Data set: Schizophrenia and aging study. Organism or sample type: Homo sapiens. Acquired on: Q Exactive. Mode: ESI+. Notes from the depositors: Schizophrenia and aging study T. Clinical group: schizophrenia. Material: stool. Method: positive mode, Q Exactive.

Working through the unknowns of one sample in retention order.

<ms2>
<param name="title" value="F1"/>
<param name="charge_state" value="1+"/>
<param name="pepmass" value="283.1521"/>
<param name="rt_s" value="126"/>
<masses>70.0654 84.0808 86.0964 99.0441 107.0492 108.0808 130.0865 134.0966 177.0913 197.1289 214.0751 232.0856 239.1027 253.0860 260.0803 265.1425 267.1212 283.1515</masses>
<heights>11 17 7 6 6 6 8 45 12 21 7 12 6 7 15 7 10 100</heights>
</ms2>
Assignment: Mass differences fit H2O to 265.1425. Small ions: 134.0966 C9H12N+, 130.0865 C6H12NO2+, 108.0808 C7H10N+, 107.0492 C7H7O+, 99.0441 C5H7O2+, 86.0964 C5H12N+, 84.0808 C5H10N+, 70.0654 C4H8N+. Often a marker: 86.0964 (leucine or isoleucine immonium), 84.0808 (lysine or pipecolate immonium), 70.0654 (proline immonium); isomers are possible.

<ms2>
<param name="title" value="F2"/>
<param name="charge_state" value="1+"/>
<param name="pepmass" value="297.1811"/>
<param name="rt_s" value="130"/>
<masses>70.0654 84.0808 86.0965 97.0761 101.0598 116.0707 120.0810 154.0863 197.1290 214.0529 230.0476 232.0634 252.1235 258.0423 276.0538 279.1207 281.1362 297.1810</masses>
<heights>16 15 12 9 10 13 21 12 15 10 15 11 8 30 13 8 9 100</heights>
<assignment>"C4H8N+" "C5H10N+" "C5H12N+" "C5H9N2+" "C5H9O2+" "C5H10NO2+" "C8H10N+" "C8H12NO2+" "C10H17N2O2+" "" "" "" "C13H18NO4+ loss of C2H7N" "" "" "" "" "C15H25N2O4+ precursor"</assignment>
</ms2>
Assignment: Tentative composition C15H25N2O4+. This ion alone may not settle the call.

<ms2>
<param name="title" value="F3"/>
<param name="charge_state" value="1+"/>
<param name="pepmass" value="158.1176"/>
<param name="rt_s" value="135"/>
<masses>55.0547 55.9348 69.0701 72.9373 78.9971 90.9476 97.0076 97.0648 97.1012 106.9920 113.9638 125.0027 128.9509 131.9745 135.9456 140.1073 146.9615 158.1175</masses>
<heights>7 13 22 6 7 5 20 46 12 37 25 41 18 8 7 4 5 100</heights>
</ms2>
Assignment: The ion is C8H16NO2+. A better scan would help confirm this.

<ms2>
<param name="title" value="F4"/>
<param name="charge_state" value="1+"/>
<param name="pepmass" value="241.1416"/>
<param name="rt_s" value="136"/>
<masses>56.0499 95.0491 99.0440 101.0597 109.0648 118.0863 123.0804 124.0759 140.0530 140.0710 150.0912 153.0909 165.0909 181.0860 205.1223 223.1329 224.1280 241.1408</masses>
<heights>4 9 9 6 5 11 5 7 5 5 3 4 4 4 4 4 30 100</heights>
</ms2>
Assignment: Tentative composition C11H22NaO4+. This ion alone may not settle the call.

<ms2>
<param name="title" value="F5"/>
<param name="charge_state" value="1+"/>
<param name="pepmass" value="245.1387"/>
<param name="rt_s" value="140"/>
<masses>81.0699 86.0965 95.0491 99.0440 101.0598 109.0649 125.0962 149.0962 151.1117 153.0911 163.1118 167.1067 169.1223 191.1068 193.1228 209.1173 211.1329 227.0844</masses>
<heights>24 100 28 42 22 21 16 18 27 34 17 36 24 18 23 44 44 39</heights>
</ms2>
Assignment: Mass differences fit 2 H2O to 209.1173, 3 H2O to 191.1068. Small ions: 169.1223 C10H17O2+, 167.1067 C10H15O2+, 153.0911 C9H13O2+, 151.1117 C10H15O+, 125.0962 C8H13O+, 109.0649 C7H9O+, 101.0598 C5H9O2+, 99.0440 C5H7O2+, 95.0491 C6H7O+, 86.0965 C5H12N+, 81.0699 C6H9+. Often a marker: 86.0965 (leucine or isoleucine immonium); isomers are possible.

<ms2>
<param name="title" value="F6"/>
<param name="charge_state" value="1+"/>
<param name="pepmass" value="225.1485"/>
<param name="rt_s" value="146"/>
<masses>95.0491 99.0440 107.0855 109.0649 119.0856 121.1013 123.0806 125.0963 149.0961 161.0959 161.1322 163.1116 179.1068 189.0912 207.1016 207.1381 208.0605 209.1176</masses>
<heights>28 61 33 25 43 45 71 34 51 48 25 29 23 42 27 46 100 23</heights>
<assignment>"C6H7O+" "C5H7O2+" "C8H11+" "C7H9O+" "C9H11+" "C9H13+" "C8H11O+" "C8H13O+" "C10H13O+ loss of C3H8O2" "C11H13O+ loss of C2H8O2" "C12H17+ loss of CH2O2 + H2O" "C11H15O+ loss of C2H6O2" "C11H15O2+ loss of C2H6O" "" "" "C13H19O2+ loss of H2O" "" "C12H17O3+ loss of CH4"</assignment>
</ms2>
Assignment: Likely formula C13H20O3 ([M+H]+, ion C13H21O3+).

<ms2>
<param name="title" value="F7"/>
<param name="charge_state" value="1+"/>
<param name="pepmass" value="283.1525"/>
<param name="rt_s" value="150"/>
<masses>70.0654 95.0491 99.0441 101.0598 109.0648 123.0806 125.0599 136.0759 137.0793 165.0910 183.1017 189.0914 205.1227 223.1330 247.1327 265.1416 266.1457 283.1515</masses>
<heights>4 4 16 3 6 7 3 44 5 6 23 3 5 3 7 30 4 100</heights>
<assignment>"" "C6H7O+" "C5H7O2+" "C5H9O2+" "C7H9O+" "C8H11O+" "C7H9O2+" "" "" "C10H13O2+" "C10H15O3+" "" "C13H17O2+ loss of H7NaO3" "C13H19O3+ loss of H5NaO2" "" "C13H22NaO4+ loss of H2O" "" "C13H24NaO5+ precursor"</assignment>
</ms2>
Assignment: Tentative composition C13H24NaO5+. A better scan would help confirm this.

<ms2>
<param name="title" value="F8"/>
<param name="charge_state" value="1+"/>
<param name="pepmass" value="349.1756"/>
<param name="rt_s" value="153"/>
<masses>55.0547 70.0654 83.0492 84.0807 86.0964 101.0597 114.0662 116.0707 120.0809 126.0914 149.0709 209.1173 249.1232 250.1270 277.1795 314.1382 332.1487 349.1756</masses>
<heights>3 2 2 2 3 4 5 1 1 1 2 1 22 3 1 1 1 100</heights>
<assignment>"C4H7+" "C4H8N+" "C5H7O+" "C5H10N+" "C5H12N+" "C5H9O2+" "" "" "" "C7H12NO+" "C8H9N2O+" "C12H17O3+" "C13H17N2O3+" "" "C17H25O3+ loss of CN2O2" "C18H20NO4+ loss of H2O + NH3" "C18H22NO5+ loss of NH3" "C18H25N2O5+ precursor"</assignment>
</ms2>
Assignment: [M+H]+ of C18H24N2O5; probably Enalaprilat, CC(NC(CCc1ccccc1)C(=O)O)C(=O)N1CCCC1C(=O)O or a near isomer. A better scan would help confirm this.
Ranked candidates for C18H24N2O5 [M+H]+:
  Enalaprilat, CC(NC(CCc1ccccc1)C(=O)O)C(=O)N1CCCC1C(=O)O 0.84
  none of these 0.16

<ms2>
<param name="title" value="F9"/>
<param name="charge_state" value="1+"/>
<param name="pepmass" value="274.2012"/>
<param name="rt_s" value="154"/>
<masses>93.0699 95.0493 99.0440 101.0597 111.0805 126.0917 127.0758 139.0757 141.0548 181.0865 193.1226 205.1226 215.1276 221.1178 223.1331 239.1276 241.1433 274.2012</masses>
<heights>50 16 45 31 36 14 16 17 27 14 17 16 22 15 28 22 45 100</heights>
<assignment>"C7H9+" "C6H7O+" "C5H7O2+" "C5H9O2+" "C7H11O+" "C7H12NO+" "C7H11O2+" "C8H11O2+" "C7H9O3+" "" "C12H17O2+ loss of C2H11NO2" "" "C11H19O4+ loss of C3H9N" "" "" "" "" "C14H28NO4+ precursor"</assignment>
</ms2>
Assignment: Tentative composition C14H28NO4+.

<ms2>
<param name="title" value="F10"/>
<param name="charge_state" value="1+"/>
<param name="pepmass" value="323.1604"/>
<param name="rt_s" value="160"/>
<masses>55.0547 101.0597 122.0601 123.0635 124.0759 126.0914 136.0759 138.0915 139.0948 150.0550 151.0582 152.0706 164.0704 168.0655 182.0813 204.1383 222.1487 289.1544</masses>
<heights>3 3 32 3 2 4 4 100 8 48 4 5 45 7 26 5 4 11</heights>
<assignment>"" "" "C7H8NO+" "" "" "" "C8H10NO+" "C8H12NO+" "" "C8H8NO2+" "" "C8H10NO2+" "C9H10NO2+" "C8H10NO3+" "C9H12NO3+" "C13H18NO+" "" ""</assignment>
</ms2>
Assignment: Likely formula C16H22N2O5 ([M+H]+, ion C16H23N2O5+). A better scan would help confirm this.

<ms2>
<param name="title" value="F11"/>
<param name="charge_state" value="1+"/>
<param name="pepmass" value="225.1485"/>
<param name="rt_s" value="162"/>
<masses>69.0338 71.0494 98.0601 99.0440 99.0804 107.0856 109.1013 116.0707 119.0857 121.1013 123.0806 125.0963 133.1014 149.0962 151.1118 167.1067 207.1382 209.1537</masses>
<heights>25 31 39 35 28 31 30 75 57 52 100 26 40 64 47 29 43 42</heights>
<assignment>"C4H5O+" "C4H7O+" "" "C5H7O2+" "C6H11O+" "C8H11+" "C8H13+" "" "C9H11+" "C9H13+" "C8H11O+" "C8H13O+" "C10H13+ loss of C3H8O3" "C10H13O+ loss of C3H8O2" "C10H15O+ loss of C3H6O2" "C10H15O2+ loss of C3H6O" "C13H19O2+ loss of H2O" ""</assignment>
</ms2>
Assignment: Likely formula C13H20O3 ([M+H]+, ion C13H21O3+).

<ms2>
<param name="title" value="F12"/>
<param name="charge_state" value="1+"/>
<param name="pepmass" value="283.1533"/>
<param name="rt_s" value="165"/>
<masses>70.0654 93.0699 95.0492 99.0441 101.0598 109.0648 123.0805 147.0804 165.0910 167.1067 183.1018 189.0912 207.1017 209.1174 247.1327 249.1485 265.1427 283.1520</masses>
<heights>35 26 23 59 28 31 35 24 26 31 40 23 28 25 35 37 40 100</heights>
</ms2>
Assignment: Mass differences fit H2O to 265.1427, 2 H2O to 247.1327. Small ions: 167.1067 C10H15O2+, 165.0910 C10H13O2+, 123.0805 C8H11O+, 109.0648 C7H9O+, 101.0598 C5H9O2+, 99.0441 C5H7O2+, 95.0492 C6H7O+, 93.0699 C7H9+, 70.0654 C4H8N+. Often a marker: 70.0654 (proline immonium); isomers are possible.

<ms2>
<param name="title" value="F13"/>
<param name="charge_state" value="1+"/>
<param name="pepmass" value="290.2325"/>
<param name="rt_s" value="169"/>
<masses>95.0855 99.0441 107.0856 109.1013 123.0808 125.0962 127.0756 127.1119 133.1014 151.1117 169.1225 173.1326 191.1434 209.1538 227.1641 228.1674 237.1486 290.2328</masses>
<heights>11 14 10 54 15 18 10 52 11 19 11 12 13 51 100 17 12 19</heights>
<assignment>"C7H11+" "C5H7O2+" "C8H11+" "C8H13+" "C8H11O+" "C8H13O+" "C7H11O2+" "C8H15O+" "C10H13+" "C10H15O+" "" "C13H17+" "C13H19O+ loss of C2H13NO3" "C13H21O2+ loss of C2H11NO2" "C13H23O3+ loss of C2H9NO" "" "" "C15H32NO4+ precursor"</assignment>
</ms2>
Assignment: Likely formula C15H28O4 ([M+NH4]+, ion C15H32NO4+).

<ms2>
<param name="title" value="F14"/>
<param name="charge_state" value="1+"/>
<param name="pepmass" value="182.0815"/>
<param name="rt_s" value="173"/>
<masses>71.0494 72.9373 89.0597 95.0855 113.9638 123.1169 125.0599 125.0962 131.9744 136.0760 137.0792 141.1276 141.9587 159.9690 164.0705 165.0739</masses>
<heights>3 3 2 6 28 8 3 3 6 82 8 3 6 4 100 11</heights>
<assignment>"" "" "" "C7H11+ loss of C2HNO3" "" "" "" "" "" "C8H10NO+ loss of CH2O2" "" "" "" "" "C9H10NO2+ loss of H2O" ""</assignment>
</ms2>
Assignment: Likely formula C9H11NO3 ([M+H]+, ion C9H12NO3+).

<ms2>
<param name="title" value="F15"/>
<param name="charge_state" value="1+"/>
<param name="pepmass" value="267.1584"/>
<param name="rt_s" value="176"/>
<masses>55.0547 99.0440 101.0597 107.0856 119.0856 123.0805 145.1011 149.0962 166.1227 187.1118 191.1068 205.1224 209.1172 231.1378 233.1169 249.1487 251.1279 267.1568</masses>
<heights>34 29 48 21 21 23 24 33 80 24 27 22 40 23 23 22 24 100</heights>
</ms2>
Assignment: Mass differences fit H2O to 249.1487, 2 H2O to 231.1378. Small ions: 149.0962 C10H13O+, 145.1011 C11H13+, 123.0805 C8H11O+, 119.0856 C9H11+, 107.0856 C8H11+, 101.0597 C5H9O2+, 99.0440 C5H7O2+, 55.0547 C4H7+.
